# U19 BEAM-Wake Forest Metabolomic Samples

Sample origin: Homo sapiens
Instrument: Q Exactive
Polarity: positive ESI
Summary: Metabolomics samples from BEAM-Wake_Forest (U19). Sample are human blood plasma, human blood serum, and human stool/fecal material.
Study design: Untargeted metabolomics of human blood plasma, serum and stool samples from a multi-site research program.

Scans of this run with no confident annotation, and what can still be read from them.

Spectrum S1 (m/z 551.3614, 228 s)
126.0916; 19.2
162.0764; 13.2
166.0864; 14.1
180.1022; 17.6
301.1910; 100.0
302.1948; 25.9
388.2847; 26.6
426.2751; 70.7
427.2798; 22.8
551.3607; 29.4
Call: By mass alone: 166.0864 C9H12NO2+, 162.0764 C6H12NO4+, 126.0916 C7H12NO+. No confident formula. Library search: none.

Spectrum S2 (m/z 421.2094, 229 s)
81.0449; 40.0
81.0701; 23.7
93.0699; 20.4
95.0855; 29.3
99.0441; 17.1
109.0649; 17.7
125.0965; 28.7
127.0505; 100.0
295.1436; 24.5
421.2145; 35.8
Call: Ion C23H30N2NaO4+, likely [M+Na]+ of C23H30N2O4; structure open. This ion alone may not settle the call. Confidence 0.72.
Peak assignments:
  421.2145 = C23H30N2NaO4+ (precursor)
  295.1436 = C18H19N2O2+
  127.0505 = C5H7N2O2+
  125.0965 = C8H13O+
  109.0649 = C7H9O+
  99.0441 = C5H7O2+
  95.0855 = C7H11+
  93.0699 = C7H9+
  81.0701 = C6H9+
  81.0449 = C4H5N2+

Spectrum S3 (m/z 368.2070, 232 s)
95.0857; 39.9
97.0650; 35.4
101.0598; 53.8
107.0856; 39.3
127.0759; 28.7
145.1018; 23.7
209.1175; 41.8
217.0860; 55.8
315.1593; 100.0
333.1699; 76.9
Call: Ion formula probably C19H30NO6+. Confidence 0.81.
Peak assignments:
  333.1699 = C19H25O5+ (loss of H2O + NH3)
  315.1593 = C19H23O4+ (loss of 2 H2O + NH3)
  209.1175 = C12H17O3+
  145.1018 = C11H13+
  127.0759 = C7H11O2+
  107.0856 = C8H11+
  101.0598 = C5H9O2+
  97.0650 = C6H9O+
  95.0857 = C7H11+

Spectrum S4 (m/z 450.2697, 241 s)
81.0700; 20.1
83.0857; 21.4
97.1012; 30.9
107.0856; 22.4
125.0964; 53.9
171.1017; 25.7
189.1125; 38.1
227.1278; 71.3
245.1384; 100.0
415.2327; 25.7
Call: Ion formula probably C21H40NO9+.
Peak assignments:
  415.2327 = C21H35O8+ (loss of H2O + NH3)
  245.1384 = C12H21O5+
  227.1278 = C12H19O4+
  189.1125 = C9H17O4+
  171.1017 = C9H15O3+
  125.0964 = C8H13O+
  107.0856 = C8H11+
  97.1012 = C7H13+
  83.0857 = C6H11+
  81.0700 = C6H9+

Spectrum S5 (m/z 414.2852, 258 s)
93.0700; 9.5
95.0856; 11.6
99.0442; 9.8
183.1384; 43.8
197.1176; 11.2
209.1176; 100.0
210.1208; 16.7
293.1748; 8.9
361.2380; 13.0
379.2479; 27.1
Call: Ion C22H40NO6+, likely [M+NH4]+ of C22H36O6; structure open. Confidence 0.78.
Peak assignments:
  379.2479 = C22H35O5+ (loss of H2O + NH3)
  361.2380 = C22H33O4+ (loss of 2 H2O + NH3)
  209.1176 = C12H17O3+
  197.1176 = C11H17O3+
  183.1384 = C11H19O2+
  99.0442 = C5H7O2+
  95.0856 = C7H11+
  93.0700 = C7H9+

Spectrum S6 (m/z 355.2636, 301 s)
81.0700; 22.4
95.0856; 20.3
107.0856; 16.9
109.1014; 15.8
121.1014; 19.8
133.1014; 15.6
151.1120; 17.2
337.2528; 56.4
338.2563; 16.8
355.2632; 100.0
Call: Composition C24H35O2+; not identified further. Class: Steroids and steroid derivatives. A better scan would help confirm this. Confidence 0.97.
Peak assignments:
  355.2632 = C24H35O2+ (precursor)
  337.2528 = C24H33O+ (loss of H2O)
  151.1120 = C10H15O+
  133.1014 = C10H13+
  121.1014 = C9H13+
  109.1014 = C8H13+
  107.0856 = C8H11+
  95.0856 = C7H11+
  81.0700 = C6H9+

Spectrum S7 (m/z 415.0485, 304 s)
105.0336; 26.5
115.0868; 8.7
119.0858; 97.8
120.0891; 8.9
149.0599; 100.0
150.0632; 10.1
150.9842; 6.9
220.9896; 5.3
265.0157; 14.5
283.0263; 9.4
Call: By mass alone: 119.0858 C9H11+, 115.0868 C5H11N2O+. No confident formula. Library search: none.

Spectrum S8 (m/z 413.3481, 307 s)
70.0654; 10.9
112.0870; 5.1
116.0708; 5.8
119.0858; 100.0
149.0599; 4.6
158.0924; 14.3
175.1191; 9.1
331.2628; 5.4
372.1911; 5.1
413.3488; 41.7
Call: Likely C16:0 N-Acyl Arginine, CCCCCCCCCCCCCCCC(=O)NC(CCCN=C(N)N)C(=O)O or a close isomer (C22H44N4O3, [M+H]+). Class: Carboxylic acids and derivatives. Confidence 0.72.
Structure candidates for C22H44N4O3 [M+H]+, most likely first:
  C16:0 N-Acyl Arginine, CCCCCCCCCCCCCCCC(=O)NC(CCCN=C(N)N)C(=O)O: 0.17
  none of these: 0.83
Peak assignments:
  413.3488 = C22H45N4O3+ (precursor)
  175.1191 = C6H15N4O2+
  158.0924 = C6H12N3O2+
  149.0599 = C9H9O2+
  119.0858 = C9H11+
  116.0708 = C5H10NO2+
  112.0870 = C5H10N3+
  70.0654 = C4H8N+

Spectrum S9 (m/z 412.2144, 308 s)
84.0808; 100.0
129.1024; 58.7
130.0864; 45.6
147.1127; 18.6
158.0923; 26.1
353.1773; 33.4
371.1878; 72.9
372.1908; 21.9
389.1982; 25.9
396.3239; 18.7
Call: By mass alone: 158.0923 C6H12N3O2+, 147.1127 C6H15N2O2+, 130.0864 C6H12NO2+, 129.1024 C6H13N2O+, 84.0808 C5H10N+. Possible markers: 84.0808 (lysine or pipecolate immonium). No confident formula. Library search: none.

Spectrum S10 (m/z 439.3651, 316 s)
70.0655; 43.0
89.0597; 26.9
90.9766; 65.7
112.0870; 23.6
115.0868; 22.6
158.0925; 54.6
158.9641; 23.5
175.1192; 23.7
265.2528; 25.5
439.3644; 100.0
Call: Ion formula probably C24H47N4O3+. A better scan would help confirm this. Confidence 0.83.
Peak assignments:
  439.3644 = C24H47N4O3+ (precursor)
  265.2528 = C18H33O+
  175.1192 = C6H15N4O2+
  158.0925 = C6H12N3O2+
  115.0868 = C5H11N2O+
  112.0870 = C5H10N3+
  70.0655 = C4H8N+

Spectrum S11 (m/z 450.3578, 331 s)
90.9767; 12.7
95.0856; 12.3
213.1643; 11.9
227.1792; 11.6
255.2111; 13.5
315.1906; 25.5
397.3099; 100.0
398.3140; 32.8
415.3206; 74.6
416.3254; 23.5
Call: Ion C27H48NO4+, likely [M+NH4]+ of C27H44O4; structure open. Class: Steroids and steroid derivatives. Confidence 0.86.
Structure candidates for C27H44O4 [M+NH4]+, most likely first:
  3beta,7alpha-Dihydroxy-5-cholestenoate, CC(CCCC(C)C1CCC2C3C(O)C=C4CC(O)CCC4(C)C3CCC12C)C(=O)O: 0.17
  CC(CCCC(C)C1CCC2C3=CCC4CC(O)CCC4(C)C3CC(O)C21C)C(=O)O (in silico): 0.03
  none of these: 0.80
Peak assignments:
  415.3206 = C27H43O3+ (loss of H2O + NH3)
  397.3099 = C27H41O2+ (loss of 2 H2O + NH3)
  227.1792 = C17H23+
  213.1643 = C16H21+
  95.0856 = C7H11+

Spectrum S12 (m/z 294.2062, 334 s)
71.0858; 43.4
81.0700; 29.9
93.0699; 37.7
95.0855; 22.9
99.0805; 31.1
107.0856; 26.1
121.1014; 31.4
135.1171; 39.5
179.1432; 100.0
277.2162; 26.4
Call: Ion C17H28NO3+, likely [M+NH4]+ of C17H24O3; structure open. Confidence 0.90.
Peak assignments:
  179.1432 = C12H19O+
  135.1171 = C10H15+
  121.1014 = C9H13+
  107.0856 = C8H11+
  99.0805 = C6H11O+
  95.0855 = C7H11+
  93.0699 = C7H9+
  81.0700 = C6H9+
  71.0858 = C5H11+

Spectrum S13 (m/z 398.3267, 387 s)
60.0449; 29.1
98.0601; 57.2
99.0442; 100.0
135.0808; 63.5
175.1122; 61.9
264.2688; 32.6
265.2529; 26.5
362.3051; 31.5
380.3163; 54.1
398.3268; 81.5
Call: Ion formula probably C23H44NO4+. Confidence 0.89.
Peak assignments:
  398.3268 = C23H44NO4+ (precursor)
  380.3163 = C23H42NO3+ (loss of H2O)
  362.3051 = C23H40NO2+ (loss of 2 H2O)
  265.2529 = C18H33O+
  264.2688 = C18H34N+
  175.1122 = C12H15O+
  135.0808 = C9H11O+
  99.0442 = C5H7O2+
  98.0601 = C5H8NO+
  60.0449 = C2H6NO+

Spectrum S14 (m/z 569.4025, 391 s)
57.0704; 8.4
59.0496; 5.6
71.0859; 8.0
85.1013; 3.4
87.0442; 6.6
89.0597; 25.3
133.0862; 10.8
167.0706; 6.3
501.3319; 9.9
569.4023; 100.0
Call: By mass alone: 167.0706 C9H11O3+, 133.0862 C6H13O3+, 89.0597 C4H9O2+, 87.0442 C4H7O2+, 85.1013 C6H13+, 71.0859 C5H11+, 59.0496 C3H7O+, 57.0704 C4H9+. Possible markers: 133.0862 (polyethylene glycol unit), 89.0597 (polyethylene glycol unit). No confident formula. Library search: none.

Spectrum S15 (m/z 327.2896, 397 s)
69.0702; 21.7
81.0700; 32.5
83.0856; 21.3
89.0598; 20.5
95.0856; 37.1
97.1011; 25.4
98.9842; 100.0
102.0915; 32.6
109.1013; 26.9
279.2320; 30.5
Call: Ion C20H39O3+, likely [M+H]+ of C20H38O3; structure open. Confidence 0.83.
Peak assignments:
  279.2320 = C18H31O2+ (loss of C2H8O)
  109.1013 = C8H13+
  97.1011 = C7H13+
  95.0856 = C7H11+
  83.0856 = C6H11+
  81.0700 = C6H9+
  69.0702 = C5H9+

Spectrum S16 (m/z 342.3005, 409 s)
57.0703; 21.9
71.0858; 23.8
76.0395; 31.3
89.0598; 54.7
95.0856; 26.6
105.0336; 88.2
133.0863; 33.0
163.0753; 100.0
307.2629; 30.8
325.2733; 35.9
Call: Composition C20H40NO3+; not identified further. A better scan would help confirm this. Confidence 0.97.
Peak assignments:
  325.2733 = C20H37O3+ (loss of NH3)
  307.2629 = C20H35O2+ (loss of H2O + NH3)
  105.0336 = C7H5O+
  95.0856 = C7H11+
  71.0858 = C5H11+
  57.0703 = C4H9+

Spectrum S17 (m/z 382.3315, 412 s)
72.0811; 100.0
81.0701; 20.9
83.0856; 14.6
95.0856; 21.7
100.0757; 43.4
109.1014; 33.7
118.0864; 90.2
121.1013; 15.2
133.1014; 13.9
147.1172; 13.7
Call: A weak lead: FA 18:1 amide of valine, C23H43NO3, [M+H]+. Confidence 0.56.
Peak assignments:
  147.1172 = C11H15+
  133.1014 = C10H13+
  121.1013 = C9H13+
  118.0864 = C5H12NO2+
  109.1014 = C8H13+
  100.0757 = C5H10NO+
  95.0856 = C7H11+
  83.0856 = C6H11+
  81.0701 = C6H9+
  72.0811 = C4H10N+

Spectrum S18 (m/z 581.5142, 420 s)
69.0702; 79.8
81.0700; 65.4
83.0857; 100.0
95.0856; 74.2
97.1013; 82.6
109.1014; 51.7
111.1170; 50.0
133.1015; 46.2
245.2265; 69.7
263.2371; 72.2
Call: Ion formula probably C36H69O5+. Confidence 0.72.
Structure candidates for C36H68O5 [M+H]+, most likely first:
  12-(12-hydroxyoctadecanoyloxy)octadec-9-enoic acid, CCCCCCC(O)CCCCCCCCCCC(=O)OC(CC=CCCCCCCCC(=O)O)CCCCCC: 0.16
  [(Z,12R)-12-hydroxyoctadec-9-enoyl] 12-hydroxyoctadecanoate, CCCCCCC(O)CC=CCCCCCCCC(=O)OC(=O)CCCCCCCCCCC(O)CCCCCC: 0.07
  none of these: 0.77
Peak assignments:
  263.2371 = C18H31O+
  245.2265 = C18H29+
  133.1015 = C10H13+
  111.1170 = C8H15+
  109.1014 = C8H13+
  97.1013 = C7H13+
  95.0856 = C7H11+
  83.0857 = C6H11+
  81.0700 = C6H9+
  69.0702 = C5H9+

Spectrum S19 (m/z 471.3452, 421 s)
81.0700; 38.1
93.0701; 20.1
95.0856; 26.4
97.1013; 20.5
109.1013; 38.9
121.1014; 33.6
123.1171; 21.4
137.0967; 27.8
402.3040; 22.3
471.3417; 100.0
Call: By mass alone: 137.0967 C9H13O+, 123.1171 C9H15+, 121.1014 C9H13+, 109.1013 C8H13+, 97.1013 C7H13+, 95.0856 C7H11+, 93.0701 C7H9+, 81.0700 C6H9+. No confident formula. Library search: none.

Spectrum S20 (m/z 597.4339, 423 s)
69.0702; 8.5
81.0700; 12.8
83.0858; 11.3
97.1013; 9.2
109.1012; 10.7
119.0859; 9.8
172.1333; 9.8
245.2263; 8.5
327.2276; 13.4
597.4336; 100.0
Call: Ion formula probably C37H58NO5+. The selected precursor is its M+1 isotope peak. Confidence 0.69.

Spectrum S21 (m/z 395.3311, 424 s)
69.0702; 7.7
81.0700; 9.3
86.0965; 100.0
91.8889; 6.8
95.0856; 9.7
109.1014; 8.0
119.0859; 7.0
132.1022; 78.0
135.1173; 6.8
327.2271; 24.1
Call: By mass alone: 135.1173 C10H15+, 132.1022 C6H14NO2+, 119.0859 C9H11+, 109.1014 C8H13+, 95.0856 C7H11+, 86.0965 C5H12N+, 81.0700 C6H9+, 69.0702 C5H9+. Possible markers: 86.0965 (leucine or isoleucine immonium). No confident formula. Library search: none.

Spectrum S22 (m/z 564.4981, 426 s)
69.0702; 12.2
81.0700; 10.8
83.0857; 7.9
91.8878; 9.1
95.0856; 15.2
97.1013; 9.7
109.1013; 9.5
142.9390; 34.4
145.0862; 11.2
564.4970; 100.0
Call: Ion formula probably C33H67NNaO4+. This ion alone may not settle the call. Confidence 0.80.
Peak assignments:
  564.4970 = C33H67NNaO4+ (precursor)
  145.0862 = C7H13O3+
  109.1013 = C8H13+
  97.1013 = C7H13+
  95.0856 = C7H11+
  83.0857 = C6H11+
  81.0700 = C6H9+
  69.0702 = C5H9+

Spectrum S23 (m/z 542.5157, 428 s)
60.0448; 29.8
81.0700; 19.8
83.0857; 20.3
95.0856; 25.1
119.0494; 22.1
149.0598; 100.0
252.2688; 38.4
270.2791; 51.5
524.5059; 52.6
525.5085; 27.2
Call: Composition C33H68NO4+; not identified further. Class: Sphingolipids. Confidence 0.98.
Peak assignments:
  524.5059 = C33H66NO3+ (loss of H2O)
  270.2791 = C17H36NO+
  252.2688 = C17H34N+
  119.0494 = C8H7O+
  95.0856 = C7H11+
  83.0857 = C6H11+
  81.0700 = C6H9+
  60.0448 = C2H6NO+

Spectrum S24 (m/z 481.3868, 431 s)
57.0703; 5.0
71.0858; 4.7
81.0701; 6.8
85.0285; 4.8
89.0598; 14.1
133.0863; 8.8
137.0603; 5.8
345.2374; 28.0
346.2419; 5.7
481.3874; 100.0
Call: By mass alone: 137.0603 C8H9O2+, 133.0863 C6H13O3+, 89.0598 C4H9O2+, 85.0285 C4H5O2+, 81.0701 C6H9+, 71.0858 C5H11+, 57.0703 C4H9+. Possible markers: 133.0863 (polyethylene glycol unit), 89.0598 (polyethylene glycol unit). No confident formula. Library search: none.

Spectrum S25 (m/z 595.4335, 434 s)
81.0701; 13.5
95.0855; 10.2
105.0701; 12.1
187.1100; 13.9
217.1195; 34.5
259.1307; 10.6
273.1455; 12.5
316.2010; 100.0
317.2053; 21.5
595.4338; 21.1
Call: By mass alone: 105.0701 C8H9+, 95.0855 C7H11+, 81.0701 C6H9+. No confident formula. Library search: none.

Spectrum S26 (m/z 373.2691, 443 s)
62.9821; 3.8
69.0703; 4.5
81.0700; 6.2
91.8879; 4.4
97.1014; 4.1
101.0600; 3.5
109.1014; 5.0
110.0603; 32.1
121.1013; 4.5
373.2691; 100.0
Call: By mass alone: 121.1013 C9H13+, 110.0603 C6H8NO+, 109.1014 C8H13+, 101.0600 C5H9O2+, 97.1014 C7H13+, 81.0700 C6H9+, 69.0703 C5H9+. Ranked ion formulas (unconfirmed): C19H37N2O5+ (score 0.11, explains 61%). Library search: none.

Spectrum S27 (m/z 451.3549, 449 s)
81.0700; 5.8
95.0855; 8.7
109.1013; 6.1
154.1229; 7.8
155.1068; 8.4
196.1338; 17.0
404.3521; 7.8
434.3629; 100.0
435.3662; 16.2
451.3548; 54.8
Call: Composition C29H48NaO2+; not identified further. This ion alone may not settle the call. Some main peaks are unassigned, so the spectrum may be mixed.

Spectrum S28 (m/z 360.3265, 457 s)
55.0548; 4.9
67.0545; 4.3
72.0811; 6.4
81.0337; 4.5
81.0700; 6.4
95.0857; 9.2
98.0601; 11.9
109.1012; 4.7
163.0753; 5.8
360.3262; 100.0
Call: A weak lead: FA 20:3 amide of pyrrolidine, C24H41NO, [M+H]+. Confidence 0.62.
Peak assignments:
  360.3262 = C24H42NO+ (precursor)
  109.1012 = C8H13+
  98.0601 = C5H8NO+
  95.0857 = C7H11+
  81.0700 = C6H9+
  81.0337 = C5H5O+
  72.0811 = C4H10N+
  67.0545 = C5H7+
  55.0548 = C4H7+

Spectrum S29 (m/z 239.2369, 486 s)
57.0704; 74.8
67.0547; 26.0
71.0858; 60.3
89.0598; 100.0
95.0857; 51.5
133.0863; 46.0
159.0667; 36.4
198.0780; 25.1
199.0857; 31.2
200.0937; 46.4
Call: Ion formula probably C16H31O+. Some main peaks are unassigned, so the spectrum may be mixed.

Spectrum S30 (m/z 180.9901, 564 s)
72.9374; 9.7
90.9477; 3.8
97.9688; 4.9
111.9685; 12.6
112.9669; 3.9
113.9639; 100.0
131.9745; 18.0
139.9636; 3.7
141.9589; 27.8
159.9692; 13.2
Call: Reads as inorganic or metal-containing ion. Confidence 0.80.

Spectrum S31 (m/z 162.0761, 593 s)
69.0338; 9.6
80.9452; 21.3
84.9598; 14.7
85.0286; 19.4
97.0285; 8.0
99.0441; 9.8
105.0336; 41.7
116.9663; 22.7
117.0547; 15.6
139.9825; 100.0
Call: Ion formula probably C6H12NO4+. Some main peaks are unassigned, so the spectrum may be mixed.
